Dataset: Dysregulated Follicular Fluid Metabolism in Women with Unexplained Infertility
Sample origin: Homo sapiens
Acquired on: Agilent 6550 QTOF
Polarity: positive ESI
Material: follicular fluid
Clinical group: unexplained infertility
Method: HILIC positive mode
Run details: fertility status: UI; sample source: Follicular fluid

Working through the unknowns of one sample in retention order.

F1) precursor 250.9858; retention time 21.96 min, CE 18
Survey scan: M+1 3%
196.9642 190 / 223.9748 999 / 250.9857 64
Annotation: Likely inorganic or metal-containing ion. Confidence 0.80.

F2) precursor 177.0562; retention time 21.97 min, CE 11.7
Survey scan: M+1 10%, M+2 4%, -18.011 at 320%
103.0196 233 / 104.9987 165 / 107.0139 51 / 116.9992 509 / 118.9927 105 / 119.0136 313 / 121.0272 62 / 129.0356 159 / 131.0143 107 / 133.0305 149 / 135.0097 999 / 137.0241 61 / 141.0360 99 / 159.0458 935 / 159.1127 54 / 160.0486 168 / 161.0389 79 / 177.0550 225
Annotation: Likely aluminium adduct ion: AlC5H12NO4+. Confidence 0.73.

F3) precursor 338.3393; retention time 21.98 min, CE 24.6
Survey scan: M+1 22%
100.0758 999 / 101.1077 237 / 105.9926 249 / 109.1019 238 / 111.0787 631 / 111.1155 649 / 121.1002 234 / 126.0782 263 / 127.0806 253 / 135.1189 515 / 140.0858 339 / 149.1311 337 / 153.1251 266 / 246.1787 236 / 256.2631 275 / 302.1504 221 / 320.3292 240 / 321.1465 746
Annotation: The ion is C22H44NO+. Some main peaks are unassigned, so the spectrum may be mixed.

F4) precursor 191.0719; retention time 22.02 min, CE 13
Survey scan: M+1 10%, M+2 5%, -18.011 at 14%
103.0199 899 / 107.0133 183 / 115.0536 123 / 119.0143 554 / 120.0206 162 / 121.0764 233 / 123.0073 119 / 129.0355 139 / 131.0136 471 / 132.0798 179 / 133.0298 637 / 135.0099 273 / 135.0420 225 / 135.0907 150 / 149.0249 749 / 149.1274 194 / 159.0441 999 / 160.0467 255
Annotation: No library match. Formula: undetermined. Losses from the precursor: C3H6 to 149.0249, C4H8 to 135.0099.

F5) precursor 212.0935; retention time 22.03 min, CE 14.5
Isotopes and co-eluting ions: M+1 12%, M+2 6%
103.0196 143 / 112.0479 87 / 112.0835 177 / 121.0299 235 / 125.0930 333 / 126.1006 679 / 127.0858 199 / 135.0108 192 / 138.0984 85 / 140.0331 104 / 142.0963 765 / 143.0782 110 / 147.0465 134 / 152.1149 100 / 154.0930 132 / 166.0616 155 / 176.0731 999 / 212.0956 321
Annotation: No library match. Formula: undetermined. Losses from the precursor: 2 H2O to 176.0731, C3H9NO2 to 121.0299.

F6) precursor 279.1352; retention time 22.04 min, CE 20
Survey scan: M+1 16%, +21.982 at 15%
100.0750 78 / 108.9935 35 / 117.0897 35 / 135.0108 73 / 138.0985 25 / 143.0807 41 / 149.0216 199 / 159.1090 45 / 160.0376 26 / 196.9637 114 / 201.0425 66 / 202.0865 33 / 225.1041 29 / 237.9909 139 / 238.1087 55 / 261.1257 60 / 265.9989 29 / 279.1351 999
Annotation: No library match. Formula: undetermined. Losses from the precursor: 3 H2O to 225.1041. By mass alone: 117.0897 C6H13O2+, 100.0750 C5H10NO+.

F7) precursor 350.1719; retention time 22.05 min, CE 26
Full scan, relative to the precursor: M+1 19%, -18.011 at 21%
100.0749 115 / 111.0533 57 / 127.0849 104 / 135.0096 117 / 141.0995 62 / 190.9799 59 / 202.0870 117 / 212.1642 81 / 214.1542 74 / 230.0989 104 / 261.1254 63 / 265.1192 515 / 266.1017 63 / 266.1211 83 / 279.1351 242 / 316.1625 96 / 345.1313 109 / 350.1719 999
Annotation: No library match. Tentative formulas, best first: C22H24NO3+ (score 0.17, explains 33%). By mass alone: 100.0749 C5H10NO+.

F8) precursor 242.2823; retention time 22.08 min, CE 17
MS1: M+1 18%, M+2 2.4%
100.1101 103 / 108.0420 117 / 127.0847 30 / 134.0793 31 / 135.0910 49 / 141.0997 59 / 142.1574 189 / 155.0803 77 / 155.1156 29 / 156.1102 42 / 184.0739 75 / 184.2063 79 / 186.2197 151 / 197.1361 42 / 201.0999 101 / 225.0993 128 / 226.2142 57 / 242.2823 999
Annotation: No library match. Formula: undetermined. Losses from the precursor: C4H8 to 186.2197. By mass alone: 142.1574 C9H20N+.

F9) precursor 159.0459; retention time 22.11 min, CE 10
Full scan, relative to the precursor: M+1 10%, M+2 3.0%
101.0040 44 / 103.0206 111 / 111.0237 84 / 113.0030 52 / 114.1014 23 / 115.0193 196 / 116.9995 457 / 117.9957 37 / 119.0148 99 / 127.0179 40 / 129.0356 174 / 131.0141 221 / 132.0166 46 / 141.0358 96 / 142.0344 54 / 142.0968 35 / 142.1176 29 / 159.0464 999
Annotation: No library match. Formula: undetermined. Losses from the precursor: H2O to 141.0358, C2H4 to 131.0141, CH2O to 129.0356, C3H6 to 116.9995.

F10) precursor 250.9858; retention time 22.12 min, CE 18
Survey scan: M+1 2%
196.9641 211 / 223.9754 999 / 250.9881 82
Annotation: Likely inorganic or metal-containing ion. This scan alone may not settle the call. Confidence 0.78.

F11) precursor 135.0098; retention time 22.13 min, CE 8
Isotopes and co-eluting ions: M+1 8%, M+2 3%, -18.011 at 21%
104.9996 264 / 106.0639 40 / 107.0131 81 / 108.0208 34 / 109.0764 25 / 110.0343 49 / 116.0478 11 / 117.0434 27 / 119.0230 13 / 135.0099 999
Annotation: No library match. Formula: undetermined. Losses from the precursor: CH2O to 104.9996.

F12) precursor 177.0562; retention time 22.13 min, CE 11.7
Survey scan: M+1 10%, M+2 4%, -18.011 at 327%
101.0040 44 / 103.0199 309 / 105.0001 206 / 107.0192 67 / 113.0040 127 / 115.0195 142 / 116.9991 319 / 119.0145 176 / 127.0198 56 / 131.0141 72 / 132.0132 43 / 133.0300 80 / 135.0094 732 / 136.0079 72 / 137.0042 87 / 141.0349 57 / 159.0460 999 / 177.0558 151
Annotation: Likely aluminium adduct ion: AlC5H12NO4+. Confidence 0.73.

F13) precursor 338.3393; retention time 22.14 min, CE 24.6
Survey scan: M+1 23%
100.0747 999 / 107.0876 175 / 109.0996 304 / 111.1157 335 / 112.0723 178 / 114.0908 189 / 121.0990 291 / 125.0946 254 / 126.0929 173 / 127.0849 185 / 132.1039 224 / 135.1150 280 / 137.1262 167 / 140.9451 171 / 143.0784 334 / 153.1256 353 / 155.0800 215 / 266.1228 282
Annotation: Best ion formula, uncertain: C22H44NO+. Some main peaks are unassigned, so the spectrum may be mixed.

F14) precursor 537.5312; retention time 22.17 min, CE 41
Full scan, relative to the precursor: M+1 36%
147.0657 31 / 281.2938 74 / 282.2771 999 [C18H36NO+] / 283.2804 116
Annotation: Tentatively N-[2-(hexadecanoylamino)ethyl]hexadecanamide, CCCCCCCCCCCCCCCC(=O)NCCNC(=O)CCCCCCCCCCCCCCC or a related isomer (C34H68N2O2, [M+H]+). Likely class: Fatty Acyls. Confidence 0.65.
Possible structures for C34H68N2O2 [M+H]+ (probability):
  N-[2-(hexadecanoylamino)ethyl]hexadecanamide, CCCCCCCCCCCCCCCC(=O)NCCNC(=O)CCCCCCCCCCCCCCC: 0.65
  not listed: 0.35

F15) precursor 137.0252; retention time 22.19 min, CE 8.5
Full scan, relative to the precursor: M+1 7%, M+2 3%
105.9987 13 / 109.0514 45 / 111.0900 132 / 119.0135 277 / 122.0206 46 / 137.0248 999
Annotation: Best ion formula, uncertain: C4H9O3S+. This scan alone may not settle the call.
